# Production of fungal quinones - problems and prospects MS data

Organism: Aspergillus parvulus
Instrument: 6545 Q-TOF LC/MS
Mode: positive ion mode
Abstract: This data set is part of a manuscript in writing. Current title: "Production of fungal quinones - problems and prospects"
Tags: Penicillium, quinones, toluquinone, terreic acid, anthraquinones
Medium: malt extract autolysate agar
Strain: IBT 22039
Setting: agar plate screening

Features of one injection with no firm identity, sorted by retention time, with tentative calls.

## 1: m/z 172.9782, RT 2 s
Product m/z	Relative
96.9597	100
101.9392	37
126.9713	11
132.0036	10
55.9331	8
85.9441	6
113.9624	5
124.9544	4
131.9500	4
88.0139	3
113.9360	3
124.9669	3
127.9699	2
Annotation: Likely inorganic or metal-containing ion.

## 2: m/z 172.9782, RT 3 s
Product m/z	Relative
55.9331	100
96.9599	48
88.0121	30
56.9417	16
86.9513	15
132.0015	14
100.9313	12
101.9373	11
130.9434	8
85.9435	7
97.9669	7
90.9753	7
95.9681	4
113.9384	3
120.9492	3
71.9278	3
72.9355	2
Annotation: Likely inorganic or metal-containing ion.

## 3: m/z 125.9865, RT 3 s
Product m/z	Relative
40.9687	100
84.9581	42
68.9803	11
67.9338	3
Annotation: Likely inorganic or metal-containing ion.

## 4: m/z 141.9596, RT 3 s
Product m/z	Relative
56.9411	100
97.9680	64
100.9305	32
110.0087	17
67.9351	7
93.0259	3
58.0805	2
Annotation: Likely inorganic or metal-containing ion.

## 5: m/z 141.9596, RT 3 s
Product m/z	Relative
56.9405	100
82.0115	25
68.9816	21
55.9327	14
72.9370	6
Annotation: Likely inorganic or metal-containing ion.

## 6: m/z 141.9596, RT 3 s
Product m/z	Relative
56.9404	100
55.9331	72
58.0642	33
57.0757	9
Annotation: Likely inorganic or metal-containing ion. A better scan would help confirm this.

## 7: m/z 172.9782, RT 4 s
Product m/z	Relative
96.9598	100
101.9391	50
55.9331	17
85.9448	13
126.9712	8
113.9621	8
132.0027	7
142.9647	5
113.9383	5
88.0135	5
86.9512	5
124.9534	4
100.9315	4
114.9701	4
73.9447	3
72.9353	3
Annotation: Likely inorganic or metal-containing ion.

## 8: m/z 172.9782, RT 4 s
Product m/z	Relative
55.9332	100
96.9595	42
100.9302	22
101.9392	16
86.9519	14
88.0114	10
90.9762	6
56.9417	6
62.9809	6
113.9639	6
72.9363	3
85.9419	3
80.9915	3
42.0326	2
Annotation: Likely inorganic or metal-containing ion.

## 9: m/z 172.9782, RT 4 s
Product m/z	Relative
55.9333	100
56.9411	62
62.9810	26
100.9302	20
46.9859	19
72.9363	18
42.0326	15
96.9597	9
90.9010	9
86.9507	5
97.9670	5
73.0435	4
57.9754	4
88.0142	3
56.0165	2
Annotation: Likely inorganic or metal-containing ion.

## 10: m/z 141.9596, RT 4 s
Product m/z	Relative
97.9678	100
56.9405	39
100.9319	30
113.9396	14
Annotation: Likely inorganic or metal-containing ion.

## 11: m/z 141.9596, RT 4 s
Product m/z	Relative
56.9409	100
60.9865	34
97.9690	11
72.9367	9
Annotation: Likely inorganic or metal-containing ion.

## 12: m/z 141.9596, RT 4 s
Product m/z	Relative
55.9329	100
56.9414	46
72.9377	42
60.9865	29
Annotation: Likely inorganic or metal-containing ion.

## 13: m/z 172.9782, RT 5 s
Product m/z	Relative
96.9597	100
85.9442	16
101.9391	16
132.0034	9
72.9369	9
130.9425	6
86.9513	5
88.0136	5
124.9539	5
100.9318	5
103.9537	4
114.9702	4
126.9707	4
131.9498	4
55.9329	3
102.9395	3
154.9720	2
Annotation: Likely inorganic or metal-containing ion.

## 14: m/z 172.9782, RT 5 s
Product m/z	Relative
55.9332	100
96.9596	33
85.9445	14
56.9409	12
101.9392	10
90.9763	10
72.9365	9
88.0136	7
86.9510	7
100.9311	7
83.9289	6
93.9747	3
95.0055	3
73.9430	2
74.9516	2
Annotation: Likely inorganic or metal-containing ion.

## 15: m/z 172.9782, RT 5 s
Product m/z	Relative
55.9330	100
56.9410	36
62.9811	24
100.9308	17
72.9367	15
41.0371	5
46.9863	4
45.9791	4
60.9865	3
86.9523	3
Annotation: Likely inorganic or metal-containing ion.

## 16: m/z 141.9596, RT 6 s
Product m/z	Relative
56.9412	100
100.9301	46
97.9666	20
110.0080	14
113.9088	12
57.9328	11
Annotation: Likely inorganic or metal-containing ion.

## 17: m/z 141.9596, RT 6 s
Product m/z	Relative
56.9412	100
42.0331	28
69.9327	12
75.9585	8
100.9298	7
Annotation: Likely inorganic or metal-containing ion.

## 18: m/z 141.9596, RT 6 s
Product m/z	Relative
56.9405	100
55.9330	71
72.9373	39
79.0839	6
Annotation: Likely inorganic or metal-containing ion.

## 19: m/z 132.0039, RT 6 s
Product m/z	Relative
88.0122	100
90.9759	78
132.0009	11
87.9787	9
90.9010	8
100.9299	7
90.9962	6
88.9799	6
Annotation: Likely inorganic or metal-containing ion. A better scan would help confirm this.

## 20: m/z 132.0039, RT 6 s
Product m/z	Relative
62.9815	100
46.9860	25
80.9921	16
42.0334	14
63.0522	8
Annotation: Likely inorganic or metal-containing ion.

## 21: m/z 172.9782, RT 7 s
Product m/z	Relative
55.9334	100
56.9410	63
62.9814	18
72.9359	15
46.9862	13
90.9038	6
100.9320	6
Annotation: Likely inorganic or metal-containing ion.

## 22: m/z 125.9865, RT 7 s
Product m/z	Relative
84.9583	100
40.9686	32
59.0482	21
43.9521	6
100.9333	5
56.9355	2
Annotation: Likely inorganic or metal-containing ion.

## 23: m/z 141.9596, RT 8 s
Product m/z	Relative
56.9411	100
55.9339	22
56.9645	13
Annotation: Likely inorganic or metal-containing ion.

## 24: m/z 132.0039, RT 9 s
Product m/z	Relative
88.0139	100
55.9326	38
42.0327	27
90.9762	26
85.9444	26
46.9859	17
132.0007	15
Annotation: Likely inorganic or metal-containing ion. A better scan would help confirm this.

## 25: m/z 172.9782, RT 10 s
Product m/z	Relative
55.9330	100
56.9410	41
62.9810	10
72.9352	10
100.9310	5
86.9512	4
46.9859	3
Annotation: Likely inorganic or metal-containing ion.
